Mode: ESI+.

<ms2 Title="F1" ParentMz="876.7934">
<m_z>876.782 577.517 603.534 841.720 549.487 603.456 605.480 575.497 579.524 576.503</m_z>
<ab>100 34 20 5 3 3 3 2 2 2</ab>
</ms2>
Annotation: Tentative composition C55H104NO6+. Elutes at 8.8 min.

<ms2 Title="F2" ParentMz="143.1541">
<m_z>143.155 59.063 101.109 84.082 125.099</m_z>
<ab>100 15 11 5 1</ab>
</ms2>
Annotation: Tentative composition C8H19N2+. The call may need more than this one scan. Elutes at 8.8 min.

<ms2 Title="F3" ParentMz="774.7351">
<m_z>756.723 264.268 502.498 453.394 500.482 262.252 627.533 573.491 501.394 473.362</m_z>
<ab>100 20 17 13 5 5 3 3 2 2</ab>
<label>"C50H94NO3+" "C18H34N+" "C34H64NO+" "C28H53O4+" "C34H62NO+" "C18H32N+" "" "" "" ""</label>
</ms2>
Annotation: C50H96NO4+; most likely C50H95NO4 as [M+H]+. No structure assigned. (p = 0.82). Elutes at 9.4 min.
Possible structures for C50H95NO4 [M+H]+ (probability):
CCCCCCC=CCCCCCCCC(=O)OCC(NC(=O)CCCCCCCCCCCCCCC)C(O)C=CCCCCCCCCCCCCC (in silico), p=0.04
CCCCCCCCC=CCCCCCCCC(=O)NC(COC(=O)CCCCCCCCCCCCC)C(O)C=CCCCCCCCCCCCCC (in silico), p=0.04
none of these, p=0.92

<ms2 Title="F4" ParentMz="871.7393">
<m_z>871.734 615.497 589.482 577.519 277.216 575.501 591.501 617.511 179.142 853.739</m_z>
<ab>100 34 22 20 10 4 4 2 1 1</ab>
<label>"C55H99O7+ precursor" "C39H67O5+" "C37H65O5+" "C37H69O4+" "C18H29O2+" "C37H67O4+" "C37H67O5+" "C39H69O5+" "" ""</label>
</ms2>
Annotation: Tentative composition C55H99O7+. Elutes at 9.4 min.

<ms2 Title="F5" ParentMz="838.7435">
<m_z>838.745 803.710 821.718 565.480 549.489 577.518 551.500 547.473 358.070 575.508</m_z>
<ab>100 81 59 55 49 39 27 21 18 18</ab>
<label>"C51H100NO7+ precursor" "C51H95O6+" "C51H97O7+" "C35H65O5+" "C35H65O4+" "C37H69O4+" "C35H67O4+" "" "" ""</label>
</ms2>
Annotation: Tentative composition C51H100NO7+. Elutes at 8.9 min.

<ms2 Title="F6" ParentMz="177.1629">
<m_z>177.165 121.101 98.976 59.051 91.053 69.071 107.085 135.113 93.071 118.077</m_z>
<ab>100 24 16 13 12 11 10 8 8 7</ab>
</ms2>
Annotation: Tentative composition C13H21+. A better scan would help confirm this. Elutes at 9.1 min.

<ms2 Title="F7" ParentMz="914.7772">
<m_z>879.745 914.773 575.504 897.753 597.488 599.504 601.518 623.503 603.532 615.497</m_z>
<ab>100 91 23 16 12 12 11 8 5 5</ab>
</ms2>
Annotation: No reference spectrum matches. Formula: undetermined. Precursor loses NH3 to 897.753, H2O + NH3 to 879.745. Elutes at 9.0 min.

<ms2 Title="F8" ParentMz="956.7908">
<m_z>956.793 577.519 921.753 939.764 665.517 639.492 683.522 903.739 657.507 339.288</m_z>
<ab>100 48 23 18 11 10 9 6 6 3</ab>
<label>"C59H106NO8+ precursor" "C37H69O4+" "C59H101O7+" "C59H103O8+" "" "" "C43H71O6+" "C59H99O6+" "C41H69O6+" "C21H39O3+"</label>
</ms2>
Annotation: Tentative composition C59H106NO8+. Elutes at 8.9 min.

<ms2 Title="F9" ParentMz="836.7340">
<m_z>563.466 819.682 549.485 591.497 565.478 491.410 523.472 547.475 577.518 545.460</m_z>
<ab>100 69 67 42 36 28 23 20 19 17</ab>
<label>"C35H63O5+" "" "C35H65O4+" "C37H67O5+" "" "C31H55O4+" "C33H63O4+" "C35H63O4+" "C37H69O4+" ""</label>
</ms2>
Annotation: Tentative composition C51H98NO7+. Elutes at 9.3 min.

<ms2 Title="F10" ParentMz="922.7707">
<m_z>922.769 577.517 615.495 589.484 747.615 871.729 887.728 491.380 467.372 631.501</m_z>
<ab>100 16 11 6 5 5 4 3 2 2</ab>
<label>"C55H104NO9+ precursor" "C37H69O4+" "" "C37H65O5+" "C46H83O7+" "C54H97NO7+•" "C55H99O8+" "" "C28H51O5+" ""</label>
</ms2>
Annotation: Tentative composition C55H104NO9+. (p = 0.58). Elutes at 8.7 min.

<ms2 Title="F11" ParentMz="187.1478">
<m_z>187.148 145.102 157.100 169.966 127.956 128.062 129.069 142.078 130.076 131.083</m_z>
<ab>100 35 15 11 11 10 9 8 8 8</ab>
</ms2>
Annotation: Tentative composition C14H19+. The call may need more than this one scan. Elutes at 9.1 min.

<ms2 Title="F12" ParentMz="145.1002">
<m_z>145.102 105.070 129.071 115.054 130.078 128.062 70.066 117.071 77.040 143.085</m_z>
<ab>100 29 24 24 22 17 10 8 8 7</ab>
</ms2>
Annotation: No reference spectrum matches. Formula: undetermined. By mass alone: 143.085 C11H11+, 129.071 C10H9+, 115.054 C9H7+, 105.070 C8H9+. Elutes at 9.1 min.

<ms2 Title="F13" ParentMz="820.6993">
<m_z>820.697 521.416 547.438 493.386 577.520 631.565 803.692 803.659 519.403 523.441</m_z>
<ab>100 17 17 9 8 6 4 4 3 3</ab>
<label>"C50H94NO7+ precursor" "" "C34H59O5+" "C30H53O5+" "C37H69O4+" "C41H75O4+" "" "" "C32H55O5+" ""</label>
</ms2>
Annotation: Tentative composition C50H94NO7+. (p = 0.81). Elutes at 8.8 min.

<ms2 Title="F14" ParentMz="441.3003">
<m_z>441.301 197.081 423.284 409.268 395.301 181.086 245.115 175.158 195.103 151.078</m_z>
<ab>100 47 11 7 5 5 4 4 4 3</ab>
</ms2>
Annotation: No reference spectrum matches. Formula: undetermined. Elutes at 9.5 min.

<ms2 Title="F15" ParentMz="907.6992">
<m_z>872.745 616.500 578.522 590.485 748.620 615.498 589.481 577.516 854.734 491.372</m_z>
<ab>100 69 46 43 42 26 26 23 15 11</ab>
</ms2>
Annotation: Composition C55H96NaO8+; not identified further. Another ion of the same compound would help confirm this. (p = 0.97). Elutes at 8.7 min.

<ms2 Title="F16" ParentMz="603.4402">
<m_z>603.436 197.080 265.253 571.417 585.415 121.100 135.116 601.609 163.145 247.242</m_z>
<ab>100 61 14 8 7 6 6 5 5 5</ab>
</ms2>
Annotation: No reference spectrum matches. Formula: undetermined. Precursor loses CH4O to 571.417. Elutes at 9.5 min.

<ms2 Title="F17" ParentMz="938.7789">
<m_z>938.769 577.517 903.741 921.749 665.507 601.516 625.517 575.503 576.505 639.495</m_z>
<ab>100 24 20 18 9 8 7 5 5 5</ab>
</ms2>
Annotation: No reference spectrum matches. Formula: undetermined. Precursor loses NH3 to 921.749, H2O + NH3 to 903.741. Elutes at 9.3 min.

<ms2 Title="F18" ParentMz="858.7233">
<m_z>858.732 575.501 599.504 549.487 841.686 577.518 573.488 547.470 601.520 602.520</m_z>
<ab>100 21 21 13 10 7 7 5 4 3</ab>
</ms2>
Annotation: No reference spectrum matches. Formula: undetermined. Elutes at 9.5 min.

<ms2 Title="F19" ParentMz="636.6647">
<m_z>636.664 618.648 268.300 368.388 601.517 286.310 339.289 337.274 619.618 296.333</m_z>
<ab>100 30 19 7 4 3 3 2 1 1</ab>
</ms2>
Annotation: Composition C42H86NO2+; not identified further. A better scan would help confirm this. Elutes at 9.3 min.

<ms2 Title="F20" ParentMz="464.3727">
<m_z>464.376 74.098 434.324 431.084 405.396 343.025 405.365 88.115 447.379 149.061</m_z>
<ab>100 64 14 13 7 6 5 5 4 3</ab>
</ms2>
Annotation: Tentative composition C28H50NO4+. A better scan would help confirm this. Elutes at 8.8 min.

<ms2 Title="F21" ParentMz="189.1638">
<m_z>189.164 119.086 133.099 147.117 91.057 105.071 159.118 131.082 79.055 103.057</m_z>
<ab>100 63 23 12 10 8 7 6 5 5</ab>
<label>"C14H21+ precursor" "C9H11+" "" "C11H15+" "" "C8H9+" "C12H15+" "" "C6H7+" ""</label>
</ms2>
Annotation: Composition C14H21+; not identified further. A better scan would help confirm this. (p = 0.98). Elutes at 9.1 min.

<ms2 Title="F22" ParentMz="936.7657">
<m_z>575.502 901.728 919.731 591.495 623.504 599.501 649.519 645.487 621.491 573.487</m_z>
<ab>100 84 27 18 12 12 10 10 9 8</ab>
<label>"C37H67O4+" "C59H97O6+" "" "C37H67O5+" "C41H67O4+" "C39H67O4+" "C43H69O4+" "" "C41H65O4+" "C37H65O4+"</label>
</ms2>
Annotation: Tentative composition C59H102NO7+. Elutes at 9.0 min.

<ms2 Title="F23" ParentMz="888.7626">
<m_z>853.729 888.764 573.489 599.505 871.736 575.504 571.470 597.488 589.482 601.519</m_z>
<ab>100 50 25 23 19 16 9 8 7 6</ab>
<label>"C55H97O6+" "C55H102NO7+ precursor" "C37H65O4+" "C39H67O4+" "C55H99O7+" "C37H67O4+" "C37H63O4+" "" "C37H65O5+" "C39H69O4+"</label>
</ms2>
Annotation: C55H102NO7+; most likely C55H98O7 as [M+NH4]+. No structure assigned. (p = 0.95). Elutes at 8.9 min.

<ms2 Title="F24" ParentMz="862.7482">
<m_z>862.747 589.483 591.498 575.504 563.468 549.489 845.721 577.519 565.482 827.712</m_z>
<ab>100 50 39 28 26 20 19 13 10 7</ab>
<label>"C53H100NO7+ precursor" "C37H65O5+" "C37H67O5+" "C37H67O4+" "C35H63O5+" "C35H65O4+" "C53H97O7+" "C37H69O4+" "C35H65O5+" "C53H95O6+"</label>
</ms2>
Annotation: C53H100NO7+; most likely C53H96O7 as [M+NH4]+. No structure assigned. Likely class: Glycerolipids. (p = 0.99). Elutes at 9.2 min.

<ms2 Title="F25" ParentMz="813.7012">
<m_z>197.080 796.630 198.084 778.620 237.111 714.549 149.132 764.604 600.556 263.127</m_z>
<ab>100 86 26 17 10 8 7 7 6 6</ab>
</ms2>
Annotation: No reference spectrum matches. Formula: undetermined. By mass alone: 149.132 C11H17+. Elutes at 9.5 min.

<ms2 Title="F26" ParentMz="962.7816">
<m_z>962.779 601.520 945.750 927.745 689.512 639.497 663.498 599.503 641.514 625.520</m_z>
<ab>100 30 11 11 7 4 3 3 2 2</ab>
<label>"C61H104NO7+ precursor" "C39H69O4+" "C61H101O7+" "C61H99O6+" "C45H69O5+" "C41H67O5+" "C43H67O5+" "C39H67O4+" "C41H69O5+" "C41H69O4+"</label>
</ms2>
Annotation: Tentative composition C61H104NO7+. Elutes at 9.4 min.

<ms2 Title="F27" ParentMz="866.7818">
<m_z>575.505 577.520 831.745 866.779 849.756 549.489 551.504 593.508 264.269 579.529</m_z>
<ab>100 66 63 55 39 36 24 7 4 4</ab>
<label>"" "C37H69O4+" "C53H99O6+" "C53H104NO7+ precursor" "C53H101O7+" "C35H65O4+" "C35H67O4+" "" "" ""</label>
</ms2>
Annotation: Composition C53H104NO7+; not identified further. Likely class: Glycerolipids. (p = 0.98). Elutes at 9.3 min.

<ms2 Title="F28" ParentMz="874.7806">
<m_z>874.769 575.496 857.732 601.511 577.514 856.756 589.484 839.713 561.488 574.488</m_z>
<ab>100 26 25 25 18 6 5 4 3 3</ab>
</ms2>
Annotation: Composition C55H104NO6+; not identified further. Elutes at 9.2 min.

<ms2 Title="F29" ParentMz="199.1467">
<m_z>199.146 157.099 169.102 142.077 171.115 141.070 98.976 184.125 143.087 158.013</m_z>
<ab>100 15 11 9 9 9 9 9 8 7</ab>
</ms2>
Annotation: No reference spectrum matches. Formula: undetermined. Precursor loses C2H4 to 171.115, C3H6 to 157.099. By mass alone: 141.070 C11H9+. Elutes at 9.1 min.

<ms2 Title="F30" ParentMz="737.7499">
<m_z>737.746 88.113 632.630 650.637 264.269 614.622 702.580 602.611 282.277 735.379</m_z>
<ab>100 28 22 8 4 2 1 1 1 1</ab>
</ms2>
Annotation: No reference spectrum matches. Formula candidates: C47H97N2O3+ (48% of fragment height). By mass alone: 88.113 C5H14N+. Elutes at 8.9 min.

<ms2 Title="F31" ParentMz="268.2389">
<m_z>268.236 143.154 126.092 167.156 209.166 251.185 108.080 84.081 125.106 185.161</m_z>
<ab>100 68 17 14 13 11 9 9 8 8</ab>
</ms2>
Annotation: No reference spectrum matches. Formula: undetermined. Precursor loses C3H9N to 209.166. By mass alone: 143.154 C8H19N2+, 126.092 C7H12NO+, 84.081 C5H10N+. Elutes at 8.8 min.

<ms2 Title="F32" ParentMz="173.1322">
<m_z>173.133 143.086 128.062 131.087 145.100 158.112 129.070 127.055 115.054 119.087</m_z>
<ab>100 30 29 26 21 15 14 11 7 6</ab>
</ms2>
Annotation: Composition C13H17+; not identified further. Elutes at 9.1 min.

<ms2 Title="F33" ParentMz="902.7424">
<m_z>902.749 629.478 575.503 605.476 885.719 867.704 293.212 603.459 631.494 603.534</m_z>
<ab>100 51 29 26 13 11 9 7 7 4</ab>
<label>"C55H100NO8+ precursor" "C39H65O6+" "C37H67O4+" "C37H65O6+" "C55H97O8+" "C55H95O7+" "C18H29O3+" "C37H63O6+" "C39H67O6+" "C39H71O4+"</label>
</ms2>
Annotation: Tentative composition C55H100NO8+. Elutes at 8.7 min.

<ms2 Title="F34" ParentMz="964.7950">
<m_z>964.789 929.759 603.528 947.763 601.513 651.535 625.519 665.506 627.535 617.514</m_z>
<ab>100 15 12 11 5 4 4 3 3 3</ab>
<label>"C61H106NO7+ precursor" "C61H101O6+" "" "" "" "C43H71O4+" "C41H69O4+" "C42H67NO5+•" "C41H71O4+" "C39H69O5+"</label>
</ms2>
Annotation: Tentative composition C61H106NO7+. (p = 0.89). Elutes at 9.3 min.

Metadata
Method: QTOF positive mode
Run type: pooled QC
Dataset: Metabolomics Workbench ST000683 - GNPS - Untargeted Lipidomics for hepatic lipid profile wild type versus knockout
